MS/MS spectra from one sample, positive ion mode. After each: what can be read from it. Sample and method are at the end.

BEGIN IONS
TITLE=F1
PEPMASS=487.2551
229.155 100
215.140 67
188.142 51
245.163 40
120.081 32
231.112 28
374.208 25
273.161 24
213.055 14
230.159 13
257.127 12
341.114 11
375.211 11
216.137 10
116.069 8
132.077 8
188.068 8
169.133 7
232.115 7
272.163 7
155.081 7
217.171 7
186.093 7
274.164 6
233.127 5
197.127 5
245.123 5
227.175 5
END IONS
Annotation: Ion C25H35N4O6+, likely [M+H]+ of C25H34N4O6; structure open. RT = 5.9 min.
Annotated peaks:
- m/z 120.081 C8H10N+
- m/z 132.077 C4H10N3O2+
- m/z 155.081 C7H11N2O2+
- m/z 169.133 C9H17N2O+
- m/z 213.055 C13H9O3+
- m/z 215.140 C10H19N2O3+
- m/z 227.175 C12H23N2O2+
- m/z 229.155 C11H21N2O3+
- m/z 233.127 C13H17N2O2+
- m/z 245.123 C9H17N4O4+
- m/z 257.127 C15H17N2O2+
- m/z 273.161 C16H21N2O2+
- m/z 341.114 C18H17N2O5+
- m/z 374.208 C20H28N3O4+

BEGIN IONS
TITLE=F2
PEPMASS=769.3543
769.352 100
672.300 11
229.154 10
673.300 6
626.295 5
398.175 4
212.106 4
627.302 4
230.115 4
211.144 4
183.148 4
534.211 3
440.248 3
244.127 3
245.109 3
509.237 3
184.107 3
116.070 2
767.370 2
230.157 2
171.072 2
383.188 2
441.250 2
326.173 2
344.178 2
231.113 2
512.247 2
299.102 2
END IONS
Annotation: Ion C39H50N6NaO9+, likely [M+Na]+ of C39H50N6O9; structure open. Another ion of the same compound would help confirm this. RT = 6.0 min.
Annotated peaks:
- m/z 116.070 C5H10NO2+
- m/z 211.144 C11H19N2O2+
- m/z 212.106 C14H14NO+
- m/z 229.154 C11H21N2O3+
- m/z 244.127 C8H19N3NaO4+
- m/z 245.109 C5H17N4O7+
- m/z 440.248 C18H35N5NaO6+
- m/z 512.247 C24H35N5NaO6+
- m/z 769.352 C39H50N6NaO9+ precursor

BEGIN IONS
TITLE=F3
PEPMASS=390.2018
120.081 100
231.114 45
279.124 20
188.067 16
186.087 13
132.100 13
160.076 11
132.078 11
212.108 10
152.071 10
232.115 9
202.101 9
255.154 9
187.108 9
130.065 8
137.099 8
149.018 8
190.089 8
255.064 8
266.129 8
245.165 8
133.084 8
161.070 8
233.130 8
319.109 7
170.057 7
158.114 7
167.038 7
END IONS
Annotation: Best ion formula, uncertain: C20H28N3O5+. RT = 6.0 min.
Annotated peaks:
- m/z 120.081 C8H10N+
- m/z 130.065 C9H8N+
- m/z 152.071 C8H10NO2+
- m/z 160.076 C10H10NO+
- m/z 161.070 C9H9N2O+
- m/z 170.057 C6H8N3O3+
- m/z 186.087 C7H12N3O3+
- m/z 187.108 C8H15N2O3+
- m/z 188.067 C6H10N3O4+
- m/z 231.114 C13H15N2O2+
- m/z 245.165 C15H21N2O+
- m/z 279.124 C18H17NO2+•

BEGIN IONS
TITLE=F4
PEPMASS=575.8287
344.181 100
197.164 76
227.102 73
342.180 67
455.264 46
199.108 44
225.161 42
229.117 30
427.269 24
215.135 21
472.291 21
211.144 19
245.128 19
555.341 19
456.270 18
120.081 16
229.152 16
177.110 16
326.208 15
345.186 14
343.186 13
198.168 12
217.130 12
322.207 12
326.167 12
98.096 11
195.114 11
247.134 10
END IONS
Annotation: Fragments with one fitting formula: 120.081 C8H10N+, 98.096 C6H12N+. Often a marker: 120.081 (phenylalanine immonium); isomers are possible. No formula scored well. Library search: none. RT = 6.1 min

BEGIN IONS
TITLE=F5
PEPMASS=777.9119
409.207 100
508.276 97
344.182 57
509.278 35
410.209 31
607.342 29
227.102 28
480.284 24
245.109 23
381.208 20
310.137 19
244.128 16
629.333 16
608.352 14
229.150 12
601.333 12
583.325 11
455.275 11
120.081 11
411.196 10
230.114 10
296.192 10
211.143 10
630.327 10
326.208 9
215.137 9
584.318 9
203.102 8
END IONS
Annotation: Fragments with one fitting formula: 120.081 C8H10N+. No formula scored well. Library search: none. RT = 6.1 min

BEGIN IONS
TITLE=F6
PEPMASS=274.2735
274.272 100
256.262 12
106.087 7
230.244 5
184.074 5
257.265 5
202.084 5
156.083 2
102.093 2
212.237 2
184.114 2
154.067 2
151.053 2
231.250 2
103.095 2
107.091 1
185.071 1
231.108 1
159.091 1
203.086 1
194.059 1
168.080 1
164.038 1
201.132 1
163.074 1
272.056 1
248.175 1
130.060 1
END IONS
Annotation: Fragments with one fitting formula: 106.087 C4H12NO2+. No formula scored well. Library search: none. RT = 6.2 min

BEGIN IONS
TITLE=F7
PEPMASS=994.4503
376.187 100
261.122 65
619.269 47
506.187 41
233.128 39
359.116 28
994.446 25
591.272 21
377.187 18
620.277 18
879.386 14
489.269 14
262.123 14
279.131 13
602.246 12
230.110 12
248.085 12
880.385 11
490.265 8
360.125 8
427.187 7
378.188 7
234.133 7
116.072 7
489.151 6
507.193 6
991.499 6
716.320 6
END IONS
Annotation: Best ion formula, uncertain: C47H64N9O15+. RT = 6.2 min.
Annotated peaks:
- m/z 233.128 C13H17N2O2+
- m/z 359.116 C8H19N6O10+
- m/z 879.386 C42H55N8O13+
- m/z 994.446 C47H64N9O15+ precursor

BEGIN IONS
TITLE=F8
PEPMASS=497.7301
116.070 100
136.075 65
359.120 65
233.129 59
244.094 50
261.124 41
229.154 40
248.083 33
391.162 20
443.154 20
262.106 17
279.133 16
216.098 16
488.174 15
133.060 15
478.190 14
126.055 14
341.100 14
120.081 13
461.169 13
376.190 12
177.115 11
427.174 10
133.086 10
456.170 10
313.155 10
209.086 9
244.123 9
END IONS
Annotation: Fragments with one fitting formula: 133.086 C6H13O3+, 120.081 C8H10N+. No formula scored well. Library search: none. RT = 6.2 min

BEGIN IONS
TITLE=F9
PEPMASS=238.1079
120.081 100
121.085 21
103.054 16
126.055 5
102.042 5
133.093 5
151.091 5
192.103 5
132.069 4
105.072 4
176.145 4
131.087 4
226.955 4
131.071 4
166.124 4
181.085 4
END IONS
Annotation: Formula candidates: C12H16NO4+ (score 0.75, explains 44%). The first would be C12H15NO4 as [M+H]+. If C12H16NO4+: assigned ions: 192.103 C11H14NO2+, 126.055 C6H8NO2+, 120.081 C8H10N+, 103.054 C8H7+. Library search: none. RT = 6.2 min

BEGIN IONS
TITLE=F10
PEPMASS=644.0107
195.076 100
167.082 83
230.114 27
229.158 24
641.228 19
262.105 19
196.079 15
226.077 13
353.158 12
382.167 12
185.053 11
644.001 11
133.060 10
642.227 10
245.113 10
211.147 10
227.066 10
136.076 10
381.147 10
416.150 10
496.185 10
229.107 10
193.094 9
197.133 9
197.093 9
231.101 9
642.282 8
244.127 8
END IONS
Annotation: Fragments with one fitting formula: 167.082 C8H11N2O2+, 136.076 C8H10NO+. No formula scored well. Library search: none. RT = 6.3 min

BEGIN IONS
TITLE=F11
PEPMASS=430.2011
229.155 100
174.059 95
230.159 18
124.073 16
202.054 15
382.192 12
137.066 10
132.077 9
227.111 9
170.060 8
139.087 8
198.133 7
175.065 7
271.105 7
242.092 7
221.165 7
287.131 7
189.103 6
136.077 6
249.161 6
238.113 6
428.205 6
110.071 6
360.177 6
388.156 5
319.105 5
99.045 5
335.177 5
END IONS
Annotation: Best ion formula, uncertain: C19H32N3O6S+. A better scan would help confirm this. RT = 6.3 min.
Annotated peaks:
- m/z 99.045 C5H7O2+
- m/z 110.071 C5H8N3+
- m/z 132.077 C4H10N3O2+
- m/z 139.087 C7H11N2O+
- m/z 174.059 C7H12NO2S+
- m/z 189.103 C11H13N2O+
- m/z 202.054 C8H12NO3S+
- m/z 221.165 C13H21N2O+
- m/z 229.155 C11H21N2O3+
- m/z 249.161 C14H21N2O2+
- m/z 287.131 C14H23O4S+
- m/z 335.177 C18H27N2O2S+
- m/z 388.156 C16H26N3O6S+

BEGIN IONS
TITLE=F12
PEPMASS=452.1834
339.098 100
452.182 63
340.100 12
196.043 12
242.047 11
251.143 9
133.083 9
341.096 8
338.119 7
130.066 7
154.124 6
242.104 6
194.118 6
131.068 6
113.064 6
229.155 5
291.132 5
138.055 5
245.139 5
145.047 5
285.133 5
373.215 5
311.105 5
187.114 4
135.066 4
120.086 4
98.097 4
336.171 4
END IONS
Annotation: Ion C19H31N3NaO6S+, likely [M+Na]+ of C19H31N3O6S; structure open. A better scan would help confirm this. RT = 6.3 min.
Annotated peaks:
- m/z 135.066 C5H11O4+
- m/z 138.055 C7H8NO2+
- m/z 145.047 C4H10NaO4+
- m/z 194.118 C11H16NO2+
- m/z 196.043 C9H10NO2S+
- m/z 245.139 C12H21O5+
- m/z 285.133 C14H21O6+
- m/z 291.132 C13H20N2NaO4+
- m/z 336.171 C15H27N3NaO2S+
- m/z 339.098 C13H20N2NaO5S+
- m/z 452.182 C19H31N3NaO6S+ precursor

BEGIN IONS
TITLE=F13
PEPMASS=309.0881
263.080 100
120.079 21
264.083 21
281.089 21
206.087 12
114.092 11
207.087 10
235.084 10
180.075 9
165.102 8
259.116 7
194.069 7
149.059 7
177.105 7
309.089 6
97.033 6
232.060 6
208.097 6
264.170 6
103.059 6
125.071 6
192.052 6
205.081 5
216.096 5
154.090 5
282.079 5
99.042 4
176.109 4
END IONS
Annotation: Best ion formula, uncertain: C17H13N2O4+. A better scan would help confirm this. RT = 6.3 min

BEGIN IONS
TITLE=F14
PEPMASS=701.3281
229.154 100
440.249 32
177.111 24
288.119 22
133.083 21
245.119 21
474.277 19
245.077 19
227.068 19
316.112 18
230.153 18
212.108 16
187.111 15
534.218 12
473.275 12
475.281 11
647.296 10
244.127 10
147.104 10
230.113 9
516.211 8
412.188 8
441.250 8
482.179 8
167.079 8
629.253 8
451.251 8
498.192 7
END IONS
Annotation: Mass differences fit 3 H2O to 647.296. Formula candidates: C40H44F3N4O4+ (score 0.47, explains 100%). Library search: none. RT = 6.3 min

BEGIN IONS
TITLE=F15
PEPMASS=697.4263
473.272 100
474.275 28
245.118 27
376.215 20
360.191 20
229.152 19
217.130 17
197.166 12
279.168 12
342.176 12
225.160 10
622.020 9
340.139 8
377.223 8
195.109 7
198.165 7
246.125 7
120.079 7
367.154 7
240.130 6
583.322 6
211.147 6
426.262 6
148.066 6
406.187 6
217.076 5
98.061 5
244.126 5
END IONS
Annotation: Ion C37H57N6O7+, likely [M+H]+ of C37H56N6O7; structure open. A better scan would help confirm this. RT = 6.4 min.
Annotated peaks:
- m/z 195.109 C5H15N4O4+
- m/z 197.166 C11H21N2O+
- m/z 217.076 C15H9N2+
- m/z 217.130 C8H17N4O3+
- m/z 225.160 C12H21N2O2+
- m/z 240.130 C6H18N5O5+
- m/z 244.126 C5H18N5O6+
- m/z 245.118 C15H17O3+
- m/z 342.176 C14H24N5O5+
- m/z 360.191 C19H26N3O4+
- m/z 377.223 C24H29N2O2+
- m/z 473.272 C20H37N6O7+
- m/z 583.322 C30H43N6O6+

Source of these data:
Organism: Staphylococcus aureus
Acquired on: maXis
Preparation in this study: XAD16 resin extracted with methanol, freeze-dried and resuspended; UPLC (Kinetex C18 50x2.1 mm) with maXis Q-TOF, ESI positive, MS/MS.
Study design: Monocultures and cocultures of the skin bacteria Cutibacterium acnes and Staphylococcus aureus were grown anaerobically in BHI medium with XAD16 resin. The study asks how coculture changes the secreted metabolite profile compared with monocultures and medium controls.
Material: culture XAD16 extract
Strain: JE2
Medium: BHI with XAD16
Setting: anaerobic
Extract: methanol-water (4:1)
Treatment: monoculture
Method: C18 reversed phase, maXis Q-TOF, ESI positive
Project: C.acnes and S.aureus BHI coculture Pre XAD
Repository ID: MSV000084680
